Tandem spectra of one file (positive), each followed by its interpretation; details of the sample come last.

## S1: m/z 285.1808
**tall [above 50% of base peak]** 267.1710 [C14H23N2O3+ (H2O lost)]; 285.1812 [C14H25N2O4+ precursor]
**medium [10-50%]** 249.1591 [C14H21N2O2+ (2 H2O lost)]; 268.1734
**short [below 10%]** 109.0767; 110.0834; 123.0916 [C7H11N2+]; 137.1066; 138.0778; 151.0867; 177.1394 [C11H17N2+]; 193.1716; 207.1477; 219.1508; 221.1646 [C13H21N2O+ (CH2O2 + H2O lost)]; 250.1649; 265.1524; 283.1634
Identity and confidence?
C14H25N2O4+; most likely C14H24N2O4 as [M+H]+. No structure assigned. Retention time: 2.7 min.

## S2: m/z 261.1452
**tall [above 50% of base peak]** 132.1013 [C6H14NO2+]
**medium [10-50%]** 80.0480; 84.0446 [C4H6NO+]; 86.0964 [C5H12N+]; 95.0584; 125.0940; 126.0580; 126.0884; 143.1072 [C8H15O2+]; 171.0876; 173.0489; 180.0906; 198.1115 [C10H16NO3+ (CH5NO2 lost)]; 199.1176; 200.1316; 230.1206; 244.1435; 261.1463 [C11H21N2O5+ precursor]
Annotation?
Tentatively gamma-Glutamylleucine, CC(C)CC(NC(=O)CCC(N)C(=O)O)C(=O)O or a related isomer (C11H20N2O5, [M+H]+). Class: Carboxylic acids and derivatives. A better scan would help confirm this. Retention time: 2.6 min.
Possible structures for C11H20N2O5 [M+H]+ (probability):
  gamma-Glutamylleucine, CC(C)CC(NC(=O)CCC(N)C(=O)O)C(=O)O (32%)
  gamma-Glu-Ile, CCC(C)C(NC(=O)CCC(N)C(=O)O)C(=O)O (19%)
  2-[[(4S)-4-amino-4-carboxybutanoyl]amino]hexanoic acid, CCCCC(NC(=O)CCC(N)C(=O)O)C(=O)O (7%)
  Glu-Leu, CC(C)CC(NC(=O)C(N)CCC(=O)O)C(=O)O (3%)
  something else (39%)

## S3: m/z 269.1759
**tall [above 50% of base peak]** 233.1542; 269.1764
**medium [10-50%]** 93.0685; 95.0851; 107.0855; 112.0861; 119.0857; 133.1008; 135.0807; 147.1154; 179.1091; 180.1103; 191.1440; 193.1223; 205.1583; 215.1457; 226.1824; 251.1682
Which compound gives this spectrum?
Neutral losses: 2 H2O to 233.1542. By mass alone: 135.0807 C9H11O+, 133.1008 C10H13+, 119.0857 C9H11+, 107.0855 C8H11+, 95.0851 C7H11+. No formula scored well. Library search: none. Retention time: 2.8 min.

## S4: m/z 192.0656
**tall [above 50% of base peak]** 146.0598 [C9H8NO+ (CH2O2 lost)]
**medium [10-50%]** 174.0559
**short [below 10%]** 79.0528; 79.9962; 86.0962; 100.1095; 128.0485 [C9H6N+ (CH2O2 + H2O lost)]; 131.0847; 132.0440 [C8H6NO+ (C2H4O2 lost)]; 133.1009; 137.0434; 148.1084; 150.0517; 150.9921; 159.0661; 160.0576; 173.1090; 192.0679
What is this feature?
C10H10NO3+; most likely C10H9NO3 as [M+H]+. No structure assigned. Retention time: 2.8 min.
Possible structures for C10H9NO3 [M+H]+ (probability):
  (2-oxo-2,3-dihydro-1H-indol-3-yl)acetic acid, O=C(O)CC1C(O)=Nc2ccccc21 (10%)
  something else (90%)

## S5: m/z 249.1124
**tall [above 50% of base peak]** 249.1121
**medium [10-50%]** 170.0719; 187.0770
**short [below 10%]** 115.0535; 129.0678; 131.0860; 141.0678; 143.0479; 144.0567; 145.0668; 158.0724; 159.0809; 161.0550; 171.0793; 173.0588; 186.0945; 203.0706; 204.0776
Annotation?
Neutral losses: C2H6O to 203.0706. No formula scored well. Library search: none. Retention time: 2.9 min.

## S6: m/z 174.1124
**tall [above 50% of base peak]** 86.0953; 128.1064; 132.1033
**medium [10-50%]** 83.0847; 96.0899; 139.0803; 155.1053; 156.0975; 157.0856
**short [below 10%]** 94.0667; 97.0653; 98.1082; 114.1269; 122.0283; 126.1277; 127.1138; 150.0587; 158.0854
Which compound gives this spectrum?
C8H16NO3+; most likely C8H15NO3 as [M+H]+. No structure assigned. Retention time: 2.9 min.

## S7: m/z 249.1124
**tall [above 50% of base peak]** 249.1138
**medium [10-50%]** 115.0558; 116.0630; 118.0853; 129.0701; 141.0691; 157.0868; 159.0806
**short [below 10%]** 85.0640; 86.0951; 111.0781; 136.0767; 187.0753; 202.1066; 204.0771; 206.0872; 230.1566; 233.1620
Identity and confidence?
By mass alone: 129.0701 C10H9+. No formula scored well. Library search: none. Retention time: 2.8 min.

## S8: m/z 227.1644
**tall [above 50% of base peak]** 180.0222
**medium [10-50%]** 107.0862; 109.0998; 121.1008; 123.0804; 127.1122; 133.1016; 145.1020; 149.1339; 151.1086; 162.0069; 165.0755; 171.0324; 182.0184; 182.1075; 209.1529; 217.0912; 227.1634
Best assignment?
Best ion formula, uncertain: C13H23O3+. Some main peaks are unassigned, so the spectrum may be mixed. Retention time: 3.0 min.

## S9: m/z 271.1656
**tall [above 50% of base peak]** 271.1644 [C13H23N2O4+ precursor]
**medium [10-50%]** 110.0829; 139.0859 [C7H11N2O+]
**short [below 10%]** 86.0991; 102.0540 [C4H8NO2+]; 108.0842; 109.0729; 111.0919 [C6H11N2+]; 112.0857; 115.0551; 127.0741; 142.0855 [C7H12NO2+]; 157.1015 [C12H13+]; 181.1337 [C10H17N2O+ (C3H6O3 lost)]; 184.0857; 197.0940; 211.1040; 223.1442 [C12H19N2O2+ (CH4O2 lost)]
What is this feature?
C13H23N2O4+; most likely C13H22N2O4 as [M+H]+. No structure assigned. A better scan would help confirm this. Retention time: 2.6 min.

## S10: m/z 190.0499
**tall [above 50% of base peak]** 162.0546 [C9H8NO2+ (CO lost)]; 190.0508 [C10H8NO3+ precursor]
**medium [10-50%]** 144.0439 [C9H6NO+ (CH2O2 lost)]
**short [below 10%]** 83.0879; 86.1009; 98.1007; 100.0774; 116.0502 [C8H6N+ (C2H2O3 lost)]; 121.0747; 121.9786; 133.0876; 134.0854; 138.1017; 146.0595; 157.2040; 163.0578; 172.0430; 172.1091
Best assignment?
C10H8NO3+; most likely C10H7NO3 as [M+H]+. No structure assigned. A better scan would help confirm this. Retention time: 2.7 min.
Possible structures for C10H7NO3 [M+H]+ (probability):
  8-hydroxy-2-quinolinecarboxylic acid, O=C(O)c1ccc2cccc(O)c2n1 (18%)
  Kynurenic acid, O=C(O)c1cc(=O)c2ccccc2[nH]1 (15%)
  something else (67%)

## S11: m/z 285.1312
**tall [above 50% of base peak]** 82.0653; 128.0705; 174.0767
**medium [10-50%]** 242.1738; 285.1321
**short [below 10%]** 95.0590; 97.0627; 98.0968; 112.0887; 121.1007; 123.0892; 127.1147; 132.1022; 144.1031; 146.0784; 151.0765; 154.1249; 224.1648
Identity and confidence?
Best ion formula, uncertain: C12H22NaO6+. This ion alone may not settle the call. Some main peaks are unassigned, so the spectrum may be mixed. Retention time: 3.0 min.

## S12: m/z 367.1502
**tall [above 50% of base peak]** 144.0807 [C10H10N+]; 146.0611; 229.0968 [C13H13N2O2+]; 349.1386 [C17H21N2O6+ (H2O lost)]
**medium [10-50%]** 115.0535 [C9H7+]; 118.0655 [C8H8N+]; 130.0634; 132.0797 [C9H10N+]; 156.0824; 188.0714 [C11H10NO2+]; 207.1103; 258.1138; 276.1228 [C15H18NO4+ (C2H5NO3 lost)]; 303.1340 [C16H19N2O4+ (CH2O2 + H2O lost)]; 331.1298; 332.1133 [C17H18NO6+ (H2O + NH3 lost)]; 365.1356; 367.1463 [C17H23N2O7+ precursor]
Best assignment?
Tentatively 1-beta-D-Glucopyranosyl-L-tryptophan, NC(Cc1cn(C2OC(CO)C(O)C(O)C2O)c2ccccc12)C(=O)O (C17H22N2O7, [M+H]+). Class: Nucleoside and nucleotide analogues. Retention time: 2.6 min.
Possible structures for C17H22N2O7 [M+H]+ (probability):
  1-beta-D-Glucopyranosyl-L-tryptophan, NC(Cc1cn(C2OC(CO)C(O)C(O)C2O)c2ccccc12)C(=O)O (66%)
  Tryptophan 2-C-mannoside, NC(Cc1c(C2OC(CO)C(O)C(O)C2O)[nH]c2ccccc12)C(=O)O (9%)
  something else (25%)

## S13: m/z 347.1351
**tall [above 50% of base peak]** 185.0818 [C10H9N4+]
**medium [10-50%]** 125.0592 [C7H9O2+]; 153.0550 [C8H9O3+]; 154.0637; 187.1111 [C13H15O+]; 211.0781; 345.1788; 345.2057
**short [below 10%]** 86.0959 [C5H12N+]; 88.0404; 95.0595 [C5H7N2+]; 110.0351 [C4H4N3O+]; 139.0387 [C7H7O3+]; 170.0542; 186.0816; 215.0643; 253.0821 [C11H13N2O5+ (C5H6N2 lost)]; 283.1641
What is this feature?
Best ion formula, uncertain: C16H19N4O5+. Retention time: 2.7 min.

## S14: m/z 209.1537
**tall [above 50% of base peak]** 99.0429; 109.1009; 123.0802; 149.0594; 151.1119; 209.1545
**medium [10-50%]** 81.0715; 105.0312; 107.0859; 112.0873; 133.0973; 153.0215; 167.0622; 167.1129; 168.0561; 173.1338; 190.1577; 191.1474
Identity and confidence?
Composition C13H21O2+; not identified further. Some main peaks are unassigned, so the spectrum may be mixed. Retention time: 3.0 min.

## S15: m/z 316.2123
**tall [above 50% of base peak]** 102.0912 [C5H12NO+]; 149.0598 [C9H9O2+]; 316.2124 [C16H30NO5+ precursor]
**medium [10-50%]** 81.0687; 85.0283 [C4H5O2+]; 105.0339 [C7H5O+]; 123.1161 [C9H15+]; 157.0847; 167.0699 [C9H11O3+]; 182.0584; 194.0565; 197.0817; 209.0824; 263.0927; 314.1812
**short [below 10%]** 84.0806 [C5H10N+]; 185.0808 [C9H13O4+]; 227.0909
What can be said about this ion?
Best ion formula, uncertain: C16H30NO5+. A better scan would help confirm this. Retention time: 2.7 min.
Possible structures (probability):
  COC(=O)CCC(=O)OCCN1C(C)(C)CC(O)CC1(C)C as [M+H]+ (32%)
  CCCCCC(=O)CCC1C(O)CC(=O)C1CCC(=O)O as [M+NH4]+ (4%)
  C=C(CC(=O)OC)OOCCN1C(C)(C)CC(O)CC1(C)C as [M+H]+ (3%)
  COC(=O)CCC(=O)OCCN1C(C)(C)CCC(O)C1(C)C as [M+H]+ (3%)
  something else (58%)

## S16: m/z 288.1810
**tall [above 50% of base peak]** 128.0698 [C6H10NO2+]; 170.1185; 174.0755 [C7H12NO4+]; 178.0856
**medium [10-50%]** 82.0651 [C5H8N+]; 98.0956 [C6H12N+]; 132.0820; 160.0757; 175.0786; 210.1474; 242.1736; 288.1828 [C14H26NO5+ precursor]
**short [below 10%]** 86.0952; 110.0595 [C6H8NO+]; 118.0642 [C8H8N+]; 146.0812 [C6H12NO3+]; 152.1083; 269.1578
Identity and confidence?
Composition C14H26NO5+; not identified further. A better scan would help confirm this. Retention time: 3.0 min.

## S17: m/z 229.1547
**tall [above 50% of base peak]** 86.0958 [C5H12N+]; 116.0699 [C5H10NO2+]
**medium [10-50%]** 149.0590; 229.1563 [C11H21N2O3+ precursor]
**short [below 10%]** 84.0797 [C5H10N+]; 95.0607 [C5H7N2+]; 105.0711; 112.0869; 117.0740; 118.0690; 130.0534; 132.1015 [C6H14NO2+ (C5H7NO lost)]; 136.0737; 143.0754; 182.1527; 184.1400; 195.0886; 211.1305
Which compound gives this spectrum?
C11H21N2O3+; most likely C11H20N2O3 as [M+H]+. No structure assigned. Class: Carboxylic acids and derivatives. A better scan would help confirm this. Retention time: 2.6 min.
Possible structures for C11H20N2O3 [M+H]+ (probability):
  H-Ile-Pro-OH, CCC(C)C(N)C(=O)N1CCCC1C(=O)O (13%)
  Leucylproline, CC(C)CC(N)C(=O)N1CCCC1C(=O)O (6%)
  something else (81%)

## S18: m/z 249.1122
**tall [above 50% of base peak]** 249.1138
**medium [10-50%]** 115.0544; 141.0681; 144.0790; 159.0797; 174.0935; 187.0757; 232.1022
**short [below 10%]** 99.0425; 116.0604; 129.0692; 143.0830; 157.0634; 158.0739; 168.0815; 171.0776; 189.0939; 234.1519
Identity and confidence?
By mass alone: 159.0797 C11H11O+, 129.0692 C10H9+, 115.0544 C9H7+. No formula scored well. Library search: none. Retention time: 2.9 min.

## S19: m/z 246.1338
**tall [above 50% of base peak]** 86.0957 [C5H12N+]
**medium [10-50%]** 84.0807 [C5H10N+]; 86.0240 [C3H4NO2+]; 132.0291 [C4H6NO4+]; 200.1305
**short [below 10%]** 76.0380; 81.0669; 99.0801 [C6H11O+]; 111.0467; 130.0620; 132.1017 [C6H14NO2+]; 133.0337; 142.0289; 146.0932; 167.1098; 200.1643; 203.0961; 209.1164
Which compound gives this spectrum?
C11H20NO5+; most likely C11H19NO5 as [M+H]+. No structure assigned. Class: Carboxylic acids and derivatives. Retention time: 2.8 min.
Possible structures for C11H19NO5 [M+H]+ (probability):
  2-(4-carboxybutanoylamino)-4-methylpentanoic acid, CC(C)CC(NC(=O)CCCC(=O)O)C(=O)O (14%)
  something else (86%)

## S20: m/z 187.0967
**tall [above 50% of base peak]** 123.0802 [C8H11O+ (CH2O2 + H2O lost)]; 151.0749 [C9H11O2+ (2 H2O lost)]
**medium [10-50%]** 84.9595; 95.0852 [C7H11+ (C2H4O4 lost)]; 105.0683; 141.0881; 169.0849 [C9H13O3+ (H2O lost)]; 187.0971 [C9H15O4+ precursor]
**short [below 10%]** 79.0534 [C6H7+]; 81.0700 [C6H9+]; 86.0666; 87.0433 [C4H7O2+]; 122.9046; 124.0833; 130.0177; 146.0935; 152.0838; 163.1226
What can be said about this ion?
C9H15O4+; most likely C9H14O4 as [M+H]+. No structure assigned. Retention time: 2.8 min.

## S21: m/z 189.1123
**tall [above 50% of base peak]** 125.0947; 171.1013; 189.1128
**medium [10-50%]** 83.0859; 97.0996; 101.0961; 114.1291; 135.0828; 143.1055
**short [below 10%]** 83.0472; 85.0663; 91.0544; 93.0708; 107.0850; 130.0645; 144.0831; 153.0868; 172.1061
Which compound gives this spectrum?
Tentatively Azelaic acid, O=C(O)CCCCCCCC(=O)O (C9H16O4, [M+H]+). Retention time: 3.0 min.

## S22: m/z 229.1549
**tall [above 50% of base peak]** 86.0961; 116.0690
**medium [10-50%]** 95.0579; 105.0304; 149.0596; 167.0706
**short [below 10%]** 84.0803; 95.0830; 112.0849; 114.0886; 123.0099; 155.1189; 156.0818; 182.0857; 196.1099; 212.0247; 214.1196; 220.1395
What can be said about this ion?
C11H21N2O3+; most likely C11H20N2O3 as [M+H]+. No structure assigned. Some main peaks are unassigned, so the spectrum may be mixed. Retention time: 2.6 min.

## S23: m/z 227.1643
**tall [above 50% of base peak]** 109.1007 [C8H13+]; 127.1117 [C8H15O+]; 151.1119 [C10H15O+ (C3H8O2 lost)]; 191.1423 [C13H19O+ (2 H2O lost)]; 209.1525 [C13H21O2+ (H2O lost)]
**medium [10-50%]** 95.0847 [C7H11+]; 99.0429; 99.0815; 107.0841; 119.0855 [C9H11+]; 121.1000; 123.0812 [C8H11O+]; 125.0958 [C8H13O+]; 133.1016 [C10H13+ (C3H10O3 lost)]; 139.1138; 149.1318 [C11H17+ (C2H6O3 lost)]; 210.1590; 227.1636 [C13H23O3+ precursor]
What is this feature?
C13H23O3+; most likely C13H22O3 as [M+H]+. No structure assigned. Retention time: 3.0 min.
Possible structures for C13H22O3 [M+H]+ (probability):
  6,6-dimethyl-2,5,10-undecanetrione, CC(=O)CCCC(C)(C)C(=O)CCC(C)=O (19%)
  something else (81%)

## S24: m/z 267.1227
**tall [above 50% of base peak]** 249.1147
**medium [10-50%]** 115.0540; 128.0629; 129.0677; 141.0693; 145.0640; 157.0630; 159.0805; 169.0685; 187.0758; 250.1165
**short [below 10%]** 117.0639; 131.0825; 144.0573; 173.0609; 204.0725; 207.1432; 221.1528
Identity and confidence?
Composition C14H19O5+; not identified further. Retention time: 2.9 min.

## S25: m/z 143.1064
**tall [above 50% of base peak]** 125.0959 [C8H13O+ (H2O lost)]; 143.1062 [C8H15O2+ precursor]
**medium [10-50%]** 85.0636; 97.1002 [C7H13+ (CH2O2 lost)]; 107.0855 [C8H11+ (2 H2O lost)]
**short [below 10%]** 83.0487 [C5H7O+ (C3H8O lost)]; 83.0851 [C6H11+ (C2H4O2 lost)]; 84.9583; 126.1006
Best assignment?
C8H15O2+; most likely C8H14O2 as [M+H]+. No structure assigned. A better scan would help confirm this. Retention time: 2.6 min.

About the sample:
Organism: Homo sapiens
Instrument: maXis
Material: stool
Extract: ethanol extraction
Recent antibiotic use: <1 month
Dataset: CMI - UVA Fecal Metabolomics 10.11.2018
Accession: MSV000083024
